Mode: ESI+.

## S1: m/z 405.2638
m/z 159.117 | 266 <C12H15+>; 171.117 | 218 <C13H15+>; 185.133 | 227 <C14H17+>; 195.116 | 229 <C15H15+>; 197.131 | 306; 209.133 | 225 <C16H17+>; 211.148 | 245 <C16H19+>; 215.143 | 180 <C15H19O+>; 225.163 | 456 <C17H21+>; 305.224 | 606; 306.231 | 169; 323.237 | 522 <C23H31O+ (loss of CH6O4)>; 333.223 | 437; 341.249 | 169 <C23H33O2+ (loss of CH2O2 + H2O)>; 351.232 | 1000 <C24H31O2+ (loss of 3 H2O)>; 352.234 | 277; 369.244 | 656 <C24H33O3+ (loss of 2 H2O)>; 370.247 | 169.
Call: [M+H]+ of C24H36O5; probably 3a-7,12-diketo-cholanic-acid, CC(CCC(=O)O)C1CCC2C3C(=O)CC4CC(O)CCC4(C)C3CC(=O)C12C or a near isomer. Class: Steroids and steroid derivatives. Estimated probability 0.81. It comes off at 4.7 min.
Candidates for C24H36O5 [M+H]+, with the chance of each: 3a-7,12-diketo-cholanic-acid, CC(CCC(=O)O)C1CCC2C3C(=O)CC4CC(O)CCC4(C)C3CC(=O)C12C (0.44); CC(CCC(=O)O)C1CC(=O)C2=C3CCC4CC(O)CCC4(C)C3CC(O)C21C (0.05); CC12CCC(O)CC1CC(=O)C1(C)C2CC(=O)C2(C)C(CCCC(=O)O)CCC21 (0.05); 3alpha-Hydroxy-11,12-dioxo-5beta-cholan-24-oic Acid, CC(CCC(=O)O)C1CCC2C3CCC4CC(O)CCC4(C)C3C(=O)C(=O)C12C (0.04); 2beta,3beta-Dihydroxy-6-oxo-5alpha-chol-7-en-24-oic acid, CC(CCC(=O)O)C1CCC2C3=CC(=O)C4CC(O)C(O)CC4(C)C3CCC21C (0.03); other (0.39)

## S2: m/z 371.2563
m/z 107.086 | 636 <C8H11+>; 119.085 | 526 <C9H11+>; 133.101 | 672 <C10H13+>; 145.102 | 545 <C11H13+>; 147.117 | 658 <C11H15+>; 157.101 | 339 <C12H13+>; 159.116 | 375; 161.132 | 386 <C12H17+>; 171.117 | 294 <C13H15+>; 185.133 | 347 <C14H17+>; 187.150 | 328; 199.148 | 335 <C15H19+>; 211.148 | 493 <C16H19+>; 213.162 | 417; 225.164 | 385 <C17H21+>; 247.168 | 706; 261.185 | 902 <C17H25O2+>; 355.263 | 1000.
Call: Composition C24H35O3+; not identified further. Class: Steroids and steroid derivatives. Estimated probability 1.00. It comes off at 4.7 min.

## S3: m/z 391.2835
m/z 105.070 | 215 <C8H9+>; 107.086 | 312 <C8H11+>; 119.085 | 318 <C9H11+>; 133.102 | 586 <C10H13+>; 145.102 | 290 <C11H13+>; 147.117 | 800 <C11H15+>; 157.102 | 201; 159.115 | 208; 161.133 | 384 <C12H17+>; 195.137 | 180; 207.137 | 333; 213.166 | 191; 231.174 | 183 <C16H23O+>; 247.170 | 304 <C16H23O2+>; 261.184 | 337; 355.263 | 1000 <C24H35O2+ (loss of 2 H2O)>; 356.266 | 275; 373.273 | 311.
Call: [M+H-H2O]+ of C24H40O5; a weak lead is cholic acid, CC(CCC(=O)O)C1CCC2C3C(O)CC4CC(O)CCC4(C)C3CC(O)C12C or something close to it. Class: Steroids and steroid derivatives. Estimated probability 0.58. It comes off at 4.8 min.
Candidates, with the chance of each: 3alpha,12beta-Dihydroxy-5beta-chol-9(11)-en-24-oic Acid, CC(CCC(=O)O)C1CCC2C3CCC4CC(O)CCC4(C)C3=CC(O)C12C as [M+H]+ (0.14); 3beta-Hydroxy-11-oxo-5beta-cholan-24-oic Acid, CC(CCC(=O)O)C1CCC2C3CCC4CC(O)CCC4(C)C3C(=O)CC12C as [M+H]+ (0.04); CC(CCC(=O)O)C1CCC2C3C(O)CC4CC(O)CCC4(C)C3C(O)CC12C as [M+H-H2O]+ (0.04); cholic acid, CC(CCC(=O)O)C1CCC2C3C(O)CC4CC(O)CCC4(C)C3CC(O)C12C as [M+H-H2O]+ (0.03); other (0.75)

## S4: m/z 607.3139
m/z 124.076 | 48 <C7H10NO+>; 148.076 | 176 <C9H10NO+>; 166.087 | 741 <C9H12NO2+>; 167.089 | 71; 180.102 | 1000 <C10H14NO2+>; 181.105 | 102; 257.129 | 47 <C15H17N2O2+>; 273.160 | 102 <C16H21N2O2+>; 287.139 | 219 <C16H19N2O3+>; 291.170 | 331 <C16H23N2O3+>; 303.140 | 62 <C21H19O2+>; 303.170 | 364 <C17H23N2O3+>; 304.174 | 88; 305.149 | 218 <C16H21N2O4+>; 306.150 | 69; 482.230 | 67 <C26H32N3O6+>; 527.196 | 112; 528.203 | 46.
Call: Tentative composition C33H43N4O7+. Class: Tetrapyrroles and derivatives. Estimated probability 0.88. It comes off at 4.8 min.

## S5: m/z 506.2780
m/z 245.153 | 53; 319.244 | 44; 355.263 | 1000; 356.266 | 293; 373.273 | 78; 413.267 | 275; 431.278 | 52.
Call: Tentative composition C24H44NO8S+. This ion alone may not settle the call. It comes off at 4.8 min.

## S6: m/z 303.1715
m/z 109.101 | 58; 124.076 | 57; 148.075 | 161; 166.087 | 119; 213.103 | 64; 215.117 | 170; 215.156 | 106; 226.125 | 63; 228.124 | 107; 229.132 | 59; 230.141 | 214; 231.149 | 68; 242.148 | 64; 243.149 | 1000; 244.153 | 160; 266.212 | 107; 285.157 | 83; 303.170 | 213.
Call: By mass alone: 124.076 C7H10NO+, 109.101 C8H13+. No formula scored well. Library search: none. It comes off at 4.9 min.

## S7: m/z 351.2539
m/z 107.086 | 184 <C8H11+>; 119.086 | 183 <C9H11+>; 145.101 | 214 <C11H13+>; 159.116 | 206 <C12H15+>; 161.096 | 438 <C11H13O+>; 171.079 | 199; 175.110 | 272; 189.127 | 635 <C13H17O+>; 215.144 | 255; 227.143 | 346; 241.162 | 188; 253.195 | 789 <C19H25+ (loss of C2H10O4)>; 254.199 | 201; 271.205 | 887 <C19H27O+ (loss of C2H8O3)>; 279.212 | 272 <C21H27+ (loss of H8O4)>; 297.222 | 1000 <C21H29O+ (loss of 3 H2O)>; 298.225 | 257; 315.229 | 184.
Call: [M+H]+ of C21H34O4; best candidate, uncertain: Pregnanetriolone, CC(O)C1(O)CCC2C3CCC4CC(O)CCC4(C)C3C(=O)CC21C. Class: Steroids and steroid derivatives. Estimated probability 0.50. It comes off at 4.9 min.
Candidates for C21H34O4 [M+H]+, with the chance of each: Pregnanetriolone, CC(O)C1(O)CCC2C3CCC4CC(O)CCC4(C)C3C(=O)CC21C (0.50); CC(O)C1C(O)CC2C3CCC4CC(O)CCC4(C)C3C(=O)CC21C (0.11); CC(O)C1CCC2C3CCC4CC(O)CC(O)C4(C)C3C(=O)CC12C (0.04); other (0.35)

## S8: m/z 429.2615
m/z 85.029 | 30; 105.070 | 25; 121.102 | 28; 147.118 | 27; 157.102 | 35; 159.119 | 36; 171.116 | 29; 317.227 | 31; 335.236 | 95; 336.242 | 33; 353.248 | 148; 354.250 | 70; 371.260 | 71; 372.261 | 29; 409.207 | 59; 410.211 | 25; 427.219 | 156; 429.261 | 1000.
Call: Composition C24H38NaO5+; not identified further. This scan alone may not settle the call. It comes off at 5.0 min.

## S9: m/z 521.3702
m/z 126.106 | 108; 148.003 | 154; 170.093 | 553 <C7H12N3O2+>; 171.099 | 66; 180.115 | 127 <C11H16O2+•>; 197.138 | 162; 224.104 | 116 <C12H16O4+•>; 241.129 | 705; 242.134 | 135; 422.324 | 64; 463.236 | 144; 465.255 | 69; 486.262 | 63; 503.360 | 769 <C28H47N4O4+ (loss of H2O)>; 504.363 | 155; 505.362 | 63; 519.322 | 83; 521.370 | 1000 <precursor>.
Call: Likely formula C28H48N4O5 ([M+H]+, ion C28H49N4O5+). This scan alone may not settle the call. Estimated probability 0.86. It comes off at 5.1 min.
Candidates for C28H48N4O5 [M+H]+, with the chance of each: CCCCCCC(O)CC=CCCCCCCCC(=O)NCCC(=O)NC(Cc1cncn1C)C(=O)O (in silico) (0.13); other (0.87)

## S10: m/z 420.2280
m/z 130.065 | 152 <C9H8N+>; 166.086 | 281 <C9H12NO2+>; 180.102 | 90 <C10H14NO2+>; 295.144 | 1000 <C18H19N2O2+>; 296.148 | 221.
Call: Tentative composition C25H30N3O3+. Estimated probability 0.61. It comes off at 5.1 min.

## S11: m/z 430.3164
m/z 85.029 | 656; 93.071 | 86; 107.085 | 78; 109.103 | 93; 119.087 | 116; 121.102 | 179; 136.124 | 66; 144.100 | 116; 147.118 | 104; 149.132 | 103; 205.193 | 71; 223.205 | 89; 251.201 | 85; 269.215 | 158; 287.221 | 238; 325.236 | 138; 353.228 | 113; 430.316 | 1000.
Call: Tentative composition C23H44NO6+. This scan alone may not settle the call. It comes off at 5.2 min.

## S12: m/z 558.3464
m/z 126.019 | 94 <C5H4NO3+>; 145.102 | 100 <C11H13+>; 149.132 | 104; 175.147 | 89; 213.162 | 81; 215.179 | 110 <C16H23+>; 245.049 | 87 <C10H13O5S+>; 253.196 | 130 <C19H25+>; 261.186 | 91 <C17H25O2+>; 321.260 | 75; 339.267 | 82; 355.262 | 107; 357.279 | 1000 <C24H37O2+>; 358.283 | 448; 359.284 | 95; 379.300 | 185 <C27H39O+>; 504.317 | 547 <C29H46NO4S+ (loss of 3 H2O)>; 505.315 | 134.
Call: Tentative composition C29H52NO7S+. Class: Steroids and steroid derivatives. Estimated probability 0.65. It comes off at 5.2 min.

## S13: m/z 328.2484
m/z 67.058 | 81; 79.055 | 73; 81.071 | 125 <C6H9+>; 91.054 | 74 <C7H7+>; 93.069 | 96; 97.064 | 186 <C6H9O+>; 105.070 | 104 <C8H9+>; 107.085 | 104 <C8H11+>; 109.102 | 77 <C8H13+>; 119.086 | 90 <C9H11+>; 121.101 | 94 <C9H13+>; 135.116 | 170 <C10H15+>; 147.117 | 119 <C11H15+>; 292.227 | 1000 <C18H30NO2+ (loss of 2 H2O)>; 293.229 | 154; 310.238 | 879 <C18H32NO3+ (loss of H2O)>; 311.241 | 124; 312.244 | 87.
Call: A weak lead: NAE 16:2;O2, C18H33NO4, [M+H]+. Estimated probability 0.64. It comes off at 5.3 min.

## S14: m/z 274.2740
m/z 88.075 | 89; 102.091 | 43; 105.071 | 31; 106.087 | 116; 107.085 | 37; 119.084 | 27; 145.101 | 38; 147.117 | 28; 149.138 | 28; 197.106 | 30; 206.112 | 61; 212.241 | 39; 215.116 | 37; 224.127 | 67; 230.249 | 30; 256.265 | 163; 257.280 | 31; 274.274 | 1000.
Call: Likely formula C16H35NO2 ([M+H]+, ion C16H36NO2+). It comes off at 5.3 min.

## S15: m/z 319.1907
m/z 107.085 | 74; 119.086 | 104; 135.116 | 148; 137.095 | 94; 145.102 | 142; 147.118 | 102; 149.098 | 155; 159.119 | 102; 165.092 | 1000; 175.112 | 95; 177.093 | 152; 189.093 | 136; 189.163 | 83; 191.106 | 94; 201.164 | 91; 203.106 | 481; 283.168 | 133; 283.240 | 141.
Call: Composition C19H27O4+; not identified further. This scan alone may not settle the call. It comes off at 5.3 min.

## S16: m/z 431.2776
m/z 85.029 | 163 <C4H5O2+>; 119.084 | 64; 159.117 | 86 <C12H15+>; 161.130 | 58; 185.133 | 48 <C14H17+>; 201.161 | 56; 213.164 | 64 <C16H21+>; 227.128 | 50 <C12H19O4+>; 331.215 | 46; 355.260 | 98 <C22H36NaO2+ (loss of C2H4O3)>; 393.219 | 52; 411.217 | 58; 413.269 | 88; 413.307 | 146; 429.252 | 124; 431.278 | 1000 <precursor>.
Call: Tentative composition C24H40NaO5+. This scan alone may not settle the call. Estimated probability 0.87. It comes off at 5.4 min.

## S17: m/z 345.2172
m/z 146.060 | 321 <C9H8NO+>; 147.057 | 198; 161.071 | 87 <C9H9N2O+>; 162.053 | 90; 170.061 | 101 <C11H8NO+>; 184.077 | 193 <C12H10NO+>; 185.077 | 73; 187.087 | 94 <C11H11N2O+>; 199.091 | 69; 205.062 | 69; 206.069 | 126 <C10H10N2O3+•>; 207.076 | 63 <C10H11N2O3+>; 216.067 | 93; 219.076 | 241; 284.202 | 415 <C19H26NO+ (loss of CH3NO2)>; 285.197 | 1000 <C18H25N2O+ (loss of C2H4O2)>; 286.198 | 197; 345.217 | 300 <precursor>.
Call: Likely formula C20H28N2O3 ([M+H]+, ion C20H29N2O3+). Estimated probability 0.84. It comes off at 5.4 min.

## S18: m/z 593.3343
m/z 124.076 | 50 <C7H10NO+>; 180.102 | 1000 <C10H14NO2+>; 181.105 | 110; 303.170 | 485 <C17H23N2O3+>; 304.173 | 95; 343.166 | 115 <C19H23N2O4+>; 344.173 | 75; 468.249 | 99 <C26H34N3O5+>.
Call: [M+H]+ of C33H44N4O6; best candidate, uncertain: Urobilinogen, CCC1=C(C)C(Cc2[nH]c(Cc3[nH]c(CC4NC(=O)C(C)=C4CC)c(C)c3CCC(=O)O)c(CCC(=O)O)c2C)NC1=O. Class: Tetrapyrroles and derivatives. Estimated probability 0.65. It comes off at 5.4 min.
Candidates for C33H44N4O6 [M+H]+, with the chance of each: Urobilinogen, CCC1=C(C)C(Cc2[nH]c(Cc3[nH]c(CC4NC(=O)C(C)=C4CC)c(C)c3CCC(=O)O)c(CCC(=O)O)c2C)NC1=O (0.65); CCC1=C(C)C(Cc2[nH]c(Cc3[nH]c(CC4NC(=O)C(CC)=C4C)c(C)c3CCC(=O)O)c(CCC(=O)O)c2C)NC1=O (0.06); other (0.29)

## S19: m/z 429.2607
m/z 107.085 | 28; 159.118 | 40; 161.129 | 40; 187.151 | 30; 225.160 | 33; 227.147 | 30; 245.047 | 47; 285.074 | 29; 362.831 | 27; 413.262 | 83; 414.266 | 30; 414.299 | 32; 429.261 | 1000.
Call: Composition C24H38NaO5+; not identified further. This scan alone may not settle the call. It comes off at 5.4 min.

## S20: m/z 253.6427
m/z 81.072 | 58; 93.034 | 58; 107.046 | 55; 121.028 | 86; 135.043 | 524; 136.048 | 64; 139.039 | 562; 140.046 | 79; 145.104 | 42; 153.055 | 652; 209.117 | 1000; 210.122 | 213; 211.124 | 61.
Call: No formula scored well. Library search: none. It comes off at 5.5 min.

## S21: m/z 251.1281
m/z 121.030 | 75; 135.045 | 275 <C8H7O2+>; 139.040 | 336 <C7H7O3+>; 153.054 | 479 <C8H9O3+ (loss of C6H10O)>; 154.058 | 61; 209.117 | 1000 <C12H17O3+ (loss of C2H2O)>; 210.119 | 71.
Call: Likely formula C14H18O4 ([M+H]+, ion C14H19O4+). Estimated probability 0.79. It comes off at 5.5 min.

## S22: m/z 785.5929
m/z 215.180 | 40 <C16H23+>; 309.258 | 508 <C23H33+>; 310.261 | 165; 337.252 | 188 <C24H33O+>; 338.257 | 56; 339.268 | 132 <C24H35O+>; 355.264 | 793 <C24H35O2+>; 356.267 | 261; 357.279 | 729 <C24H37O2+>; 358.283 | 203; 373.274 | 1000 <C24H37O3+>; 374.278 | 370; 375.284 | 103; 391.285 | 466 <C24H39O4+>; 392.288 | 170.
Call: Tentative composition C48H81O8+. Estimated probability 0.58. It comes off at 5.7 min.

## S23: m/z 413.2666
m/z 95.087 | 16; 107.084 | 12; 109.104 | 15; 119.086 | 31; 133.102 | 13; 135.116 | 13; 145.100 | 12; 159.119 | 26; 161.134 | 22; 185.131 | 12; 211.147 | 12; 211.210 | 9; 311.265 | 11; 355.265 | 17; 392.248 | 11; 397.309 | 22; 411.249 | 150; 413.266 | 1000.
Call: Likely formula C24H38O4 ([M+Na]+, ion C24H38NaO4+). It comes off at 5.8 min.

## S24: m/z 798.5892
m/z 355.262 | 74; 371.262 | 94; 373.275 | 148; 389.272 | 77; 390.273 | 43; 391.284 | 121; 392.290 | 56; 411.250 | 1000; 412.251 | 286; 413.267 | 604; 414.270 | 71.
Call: Tentative composition C48H80NO8+. This ion alone may not settle the call. It comes off at 5.8 min.

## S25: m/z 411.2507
m/z 119.085 | 10; 133.102 | 9 <C10H13+>; 145.102 | 13 <C11H13+>; 149.132 | 7; 197.133 | 19 <C15H17+>; 199.149 | 12 <C15H19+>; 213.164 | 9 <C16H21+>; 215.178 | 12; 251.179 | 7 <C19H23+>; 255.209 | 7; 269.193 | 8; 309.259 | 17 <C23H33+>; 325.255 | 8; 327.266 | 8 <C21H36NaO+ (loss of C3O3)>; 395.294 | 26; 397.309 | 14; 409.207 | 8; 411.250 | 1000 <precursor>.
Call: Tentative composition C24H36NaO4+. Estimated probability 0.78. It comes off at 5.8 min.

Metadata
Organism: Acinonyx jubatus
Mass spectrometer: maXis
Preparation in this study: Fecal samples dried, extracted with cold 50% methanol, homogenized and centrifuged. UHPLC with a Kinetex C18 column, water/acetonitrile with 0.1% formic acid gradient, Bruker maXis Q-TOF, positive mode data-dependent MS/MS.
This injection: extract: 50% methanol; material: feces; method: C18 UHPLC, maXis Q-TOF, positive mode; treatment: diet transition phase 2
Study: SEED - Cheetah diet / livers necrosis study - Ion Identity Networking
